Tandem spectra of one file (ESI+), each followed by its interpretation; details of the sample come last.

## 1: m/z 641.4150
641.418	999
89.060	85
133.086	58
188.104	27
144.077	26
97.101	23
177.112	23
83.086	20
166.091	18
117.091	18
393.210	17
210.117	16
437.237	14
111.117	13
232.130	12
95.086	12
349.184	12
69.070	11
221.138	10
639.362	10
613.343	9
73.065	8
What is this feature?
Fragments with one fitting formula: 133.086 C6H13O3+, 117.091 C6H13O2+, 111.117 C8H15+, 97.101 C7H13+, 95.086 C7H11+, 89.060 C4H9O2+, 83.086 C6H11+, 73.065 C4H9O+, 69.070 C5H9+. Formula: undetermined. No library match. tR 32.3 min.

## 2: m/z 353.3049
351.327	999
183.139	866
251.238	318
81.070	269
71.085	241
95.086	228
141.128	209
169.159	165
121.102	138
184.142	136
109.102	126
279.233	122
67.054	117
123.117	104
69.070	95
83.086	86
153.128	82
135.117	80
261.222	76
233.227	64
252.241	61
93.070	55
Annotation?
Ion formula probably C22H41O3+. This spectrum alone may not be enough to confirm it. Estimated probability 0.56. tR 32.5 min.
Peaks: 67.054: C5H7+; 69.070: C5H9+; 71.085: C5H11+; 81.070: C6H9+; 83.086: C6H11+; 93.070: C7H9+; 95.086: C7H11+; 109.102: C8H13+; 121.102: C9H13+; 123.117: C9H15+; 135.117: C10H15+; 141.128: C9H17O+; 153.128: C10H17O+; 169.159: C11H21O+; 183.139: C11H19O2+; 233.227: C17H29+; 251.238: C17H31O+; 279.233: C18H31O2+ loss of C4H10O

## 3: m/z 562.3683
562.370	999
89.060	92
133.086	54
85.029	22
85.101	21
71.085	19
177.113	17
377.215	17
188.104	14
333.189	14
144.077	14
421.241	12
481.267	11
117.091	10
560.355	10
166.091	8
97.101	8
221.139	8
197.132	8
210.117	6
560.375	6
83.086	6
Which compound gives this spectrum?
Fragments with one fitting formula: 144.077 C5H10N3O2+, 133.086 C6H13O3+, 117.091 C6H13O2+, 97.101 C7H13+, 89.060 C4H9O2+, 85.101 C6H13+, 85.029 C4H5O2+, 83.086 C6H11+, 71.085 C5H11+. Formula: undetermined. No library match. tR 32.0 min.

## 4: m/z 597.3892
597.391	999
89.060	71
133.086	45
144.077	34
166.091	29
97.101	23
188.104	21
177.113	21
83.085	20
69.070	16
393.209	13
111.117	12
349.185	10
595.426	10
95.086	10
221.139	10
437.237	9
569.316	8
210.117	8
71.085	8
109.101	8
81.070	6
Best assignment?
Fragments with one fitting formula: 133.086 C6H13O3+, 111.117 C8H15+, 109.101 C8H13+, 97.101 C7H13+, 95.086 C7H11+, 89.060 C4H9O2+, 83.085 C6H11+, 81.070 C6H9+, 71.085 C5H11+, 69.070 C5H9+. Formula: undetermined. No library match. tR 32.4 min.

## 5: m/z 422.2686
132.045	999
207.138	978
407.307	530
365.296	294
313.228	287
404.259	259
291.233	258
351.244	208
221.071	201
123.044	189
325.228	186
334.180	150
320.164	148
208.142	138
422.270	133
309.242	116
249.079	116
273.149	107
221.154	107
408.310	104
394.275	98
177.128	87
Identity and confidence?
Ion formula probably C27H36NO3+. Estimated probability 0.63. tR 31.9 min.
Peaks: 123.044: C7H7O2+; 132.045: C8H6NO+; 177.128: C12H17O+; 207.138: C13H19O2+; 221.154: C14H21O2+; 249.079: C16H11NO2+•; 273.149: C17H21O3+; 291.233: C19H31O2+; 320.164: C21H22NO2+; 334.180: C22H24NO2+ loss of C5H12O; 394.275: C26H36NO2+ loss of CO; 404.259: C27H34NO2+ loss of H2O; 422.270: C27H36NO3+ (precursor)

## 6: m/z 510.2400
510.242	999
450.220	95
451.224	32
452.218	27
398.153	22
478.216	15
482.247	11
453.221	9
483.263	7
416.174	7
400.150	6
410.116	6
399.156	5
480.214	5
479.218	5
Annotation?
Mass differences fit CO to 482.247, CH4O to 478.216, C2H4O2 to 450.220. Formula: undetermined. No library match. tR 32.4 min.

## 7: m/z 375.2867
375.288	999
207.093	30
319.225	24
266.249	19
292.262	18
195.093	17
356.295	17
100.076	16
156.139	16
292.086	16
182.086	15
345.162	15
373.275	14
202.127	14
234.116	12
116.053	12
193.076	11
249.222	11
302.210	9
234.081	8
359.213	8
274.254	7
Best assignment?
Mass differences fit C4H8 to 319.225. Fragments with one fitting formula: 156.139 C9H18NO+, 100.076 C5H10NO+. Formula: undetermined. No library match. tR 32.4 min.

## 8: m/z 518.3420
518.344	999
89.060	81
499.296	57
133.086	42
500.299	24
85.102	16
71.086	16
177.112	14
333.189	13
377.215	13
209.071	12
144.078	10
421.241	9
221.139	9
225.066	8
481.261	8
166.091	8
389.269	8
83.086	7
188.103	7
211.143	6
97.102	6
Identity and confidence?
Fragments with one fitting formula: 133.086 C6H13O3+, 97.102 C7H13+, 89.060 C4H9O2+, 85.102 C6H13+, 83.086 C6H11+, 71.086 C5H11+. Formula: undetermined. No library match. tR 32.3 min.

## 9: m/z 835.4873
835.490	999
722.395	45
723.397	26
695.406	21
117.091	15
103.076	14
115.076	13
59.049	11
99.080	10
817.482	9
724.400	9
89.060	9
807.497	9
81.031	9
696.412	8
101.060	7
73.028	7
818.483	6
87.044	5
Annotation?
Mass differences fit CO to 807.497. Fragments with one fitting formula: 117.091 C6H13O2+, 115.076 C6H11O2+, 103.076 C5H11O2+, 101.060 C5H9O2+, 99.080 C6H11O+, 89.060 C4H9O2+, 87.044 C4H7O2+, 73.028 C3H5O2+, 59.049 C3H7O+. Formula: undetermined. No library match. tR 32.3 min.

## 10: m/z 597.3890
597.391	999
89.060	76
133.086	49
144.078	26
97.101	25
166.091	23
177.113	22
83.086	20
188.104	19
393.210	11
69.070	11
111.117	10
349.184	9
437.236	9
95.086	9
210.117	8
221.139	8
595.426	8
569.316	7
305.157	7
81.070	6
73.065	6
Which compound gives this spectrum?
Fragments with one fitting formula: 133.086 C6H13O3+, 111.117 C8H15+, 97.101 C7H13+, 95.086 C7H11+, 89.060 C4H9O2+, 83.086 C6H11+, 81.070 C6H9+, 73.065 C4H9O+, 69.070 C5H9+. Formula: undetermined. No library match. tR 32.4 min.

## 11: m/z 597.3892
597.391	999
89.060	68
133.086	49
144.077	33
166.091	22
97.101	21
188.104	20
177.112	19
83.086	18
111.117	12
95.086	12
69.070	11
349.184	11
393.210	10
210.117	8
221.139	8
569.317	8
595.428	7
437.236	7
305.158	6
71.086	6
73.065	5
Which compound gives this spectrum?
Fragments with one fitting formula: 133.086 C6H13O3+, 111.117 C8H15+, 97.101 C7H13+, 95.086 C7H11+, 89.060 C4H9O2+, 83.086 C6H11+, 73.065 C4H9O+, 71.086 C5H11+, 69.070 C5H9+. Formula: undetermined. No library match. tR 32.4 min.

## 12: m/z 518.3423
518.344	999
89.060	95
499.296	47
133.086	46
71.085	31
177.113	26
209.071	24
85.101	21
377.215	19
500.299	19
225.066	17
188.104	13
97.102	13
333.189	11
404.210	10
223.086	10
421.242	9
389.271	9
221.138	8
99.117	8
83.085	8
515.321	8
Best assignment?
Fragments with one fitting formula: 133.086 C6H13O3+, 99.117 C7H15+, 97.102 C7H13+, 89.060 C4H9O2+, 85.101 C6H13+, 83.085 C6H11+, 71.085 C5H11+. Formula: undetermined. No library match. tR 32.2 min.

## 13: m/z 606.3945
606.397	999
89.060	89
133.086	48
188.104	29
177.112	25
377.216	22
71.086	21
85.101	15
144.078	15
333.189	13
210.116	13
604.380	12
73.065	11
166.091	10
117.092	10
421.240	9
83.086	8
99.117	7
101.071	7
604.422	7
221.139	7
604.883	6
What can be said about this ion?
Fragments with one fitting formula: 133.086 C6H13O3+, 101.071 C4H9N2O+, 99.117 C7H15+, 89.060 C4H9O2+, 85.101 C6H13+, 83.086 C6H11+, 73.065 C4H9O+, 71.086 C5H11+. Formula: undetermined. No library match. tR 31.9 min.

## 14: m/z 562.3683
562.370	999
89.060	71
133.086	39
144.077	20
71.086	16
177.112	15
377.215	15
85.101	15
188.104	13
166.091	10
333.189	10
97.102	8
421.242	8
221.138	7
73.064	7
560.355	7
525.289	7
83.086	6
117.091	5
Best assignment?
Fragments with one fitting formula: 144.077 C5H10N3O2+, 133.086 C6H13O3+, 117.091 C6H13O2+, 97.102 C7H13+, 89.060 C4H9O2+, 85.101 C6H13+, 83.086 C6H11+, 71.086 C5H11+. Formula: undetermined. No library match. tR 32.1 min.

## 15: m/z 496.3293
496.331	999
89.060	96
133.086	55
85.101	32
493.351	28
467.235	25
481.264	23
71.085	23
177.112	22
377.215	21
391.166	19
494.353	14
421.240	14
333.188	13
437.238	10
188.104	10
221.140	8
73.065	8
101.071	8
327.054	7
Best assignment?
Fragments with one fitting formula: 133.086 C6H13O3+, 101.071 C4H9N2O+, 89.060 C4H9O2+, 85.101 C6H13+, 73.065 C4H9O+, 71.085 C5H11+. Formula: undetermined. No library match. tR 32.4 min.

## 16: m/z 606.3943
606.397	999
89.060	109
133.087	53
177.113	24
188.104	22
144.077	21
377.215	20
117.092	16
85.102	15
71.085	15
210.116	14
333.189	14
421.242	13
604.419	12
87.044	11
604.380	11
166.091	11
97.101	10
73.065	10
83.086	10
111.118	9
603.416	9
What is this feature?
Fragments with one fitting formula: 144.077 C5H10N3O2+, 133.087 C6H13O3+, 117.092 C6H13O2+, 111.118 C8H15+, 97.101 C7H13+, 89.060 C4H9O2+, 87.044 C4H7O2+, 85.102 C6H13+, 83.086 C6H11+, 71.085 C5H11+. Formula: undetermined. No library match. tR 31.9 min.

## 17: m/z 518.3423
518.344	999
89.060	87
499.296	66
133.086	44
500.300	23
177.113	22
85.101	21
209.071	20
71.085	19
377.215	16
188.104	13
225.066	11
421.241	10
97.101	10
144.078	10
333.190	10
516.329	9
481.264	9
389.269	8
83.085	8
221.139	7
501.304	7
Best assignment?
Fragments with one fitting formula: 133.086 C6H13O3+, 97.101 C7H13+, 89.060 C4H9O2+, 85.101 C6H13+, 83.085 C6H11+, 71.085 C5H11+. Formula: undetermined. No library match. tR 32.2 min.

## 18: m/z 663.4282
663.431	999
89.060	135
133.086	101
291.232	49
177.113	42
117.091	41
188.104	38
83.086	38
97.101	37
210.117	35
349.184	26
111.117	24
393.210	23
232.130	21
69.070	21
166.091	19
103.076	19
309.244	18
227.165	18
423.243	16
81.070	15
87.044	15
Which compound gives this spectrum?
Fragments with one fitting formula: 133.086 C6H13O3+, 117.091 C6H13O2+, 111.117 C8H15+, 103.076 C5H11O2+, 97.101 C7H13+, 89.060 C4H9O2+, 87.044 C4H7O2+, 83.086 C6H11+, 81.070 C6H9+, 69.070 C5H9+. Formula: undetermined. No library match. tR 32.1 min.

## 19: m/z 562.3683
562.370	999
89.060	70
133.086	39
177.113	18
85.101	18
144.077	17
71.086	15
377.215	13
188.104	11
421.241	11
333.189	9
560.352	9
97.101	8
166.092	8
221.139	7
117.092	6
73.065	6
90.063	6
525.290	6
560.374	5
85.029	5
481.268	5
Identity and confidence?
Fragments with one fitting formula: 133.086 C6H13O3+, 117.092 C6H13O2+, 97.101 C7H13+, 89.060 C4H9O2+, 85.101 C6H13+, 85.029 C4H5O2+, 73.065 C4H9O+, 71.086 C5H11+. Formula: undetermined. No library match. tR 32.1 min.

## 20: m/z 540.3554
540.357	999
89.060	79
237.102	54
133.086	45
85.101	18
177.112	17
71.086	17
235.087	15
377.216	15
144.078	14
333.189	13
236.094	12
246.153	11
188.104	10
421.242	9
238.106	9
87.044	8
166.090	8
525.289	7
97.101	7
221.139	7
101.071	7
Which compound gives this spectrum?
Fragments with one fitting formula: 133.086 C6H13O3+, 101.071 C4H9N2O+, 97.101 C7H13+, 89.060 C4H9O2+, 87.044 C4H7O2+, 85.101 C6H13+, 71.086 C5H11+. Formula: undetermined. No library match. tR 32.1 min.

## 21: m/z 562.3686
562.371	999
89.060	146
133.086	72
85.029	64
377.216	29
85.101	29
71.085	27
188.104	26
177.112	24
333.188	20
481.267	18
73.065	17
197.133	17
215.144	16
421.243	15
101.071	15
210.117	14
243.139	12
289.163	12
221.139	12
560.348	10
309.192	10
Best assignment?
Fragments with one fitting formula: 133.086 C6H13O3+, 101.071 C4H9N2O+, 89.060 C4H9O2+, 85.101 C6H13+, 85.029 C4H5O2+, 73.065 C4H9O+, 71.085 C5H11+. Formula: undetermined. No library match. tR 32.0 min.

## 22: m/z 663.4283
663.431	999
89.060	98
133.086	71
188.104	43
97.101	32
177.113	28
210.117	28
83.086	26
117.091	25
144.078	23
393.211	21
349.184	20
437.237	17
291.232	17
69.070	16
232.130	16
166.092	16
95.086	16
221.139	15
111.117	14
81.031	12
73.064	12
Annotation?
Fragments with one fitting formula: 133.086 C6H13O3+, 117.091 C6H13O2+, 111.117 C8H15+, 97.101 C7H13+, 95.086 C7H11+, 89.060 C4H9O2+, 83.086 C6H11+, 69.070 C5H9+. Formula: undetermined. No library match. tR 32.2 min.

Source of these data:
Source: Pseudomonas aurantiaca
Instrument: maXis
Study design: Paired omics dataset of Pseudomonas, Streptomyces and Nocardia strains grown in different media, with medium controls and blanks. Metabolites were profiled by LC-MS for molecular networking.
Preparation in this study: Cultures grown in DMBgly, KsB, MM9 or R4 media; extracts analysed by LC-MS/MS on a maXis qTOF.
Sample: medium: KsB; strain: PB-St2
Dataset: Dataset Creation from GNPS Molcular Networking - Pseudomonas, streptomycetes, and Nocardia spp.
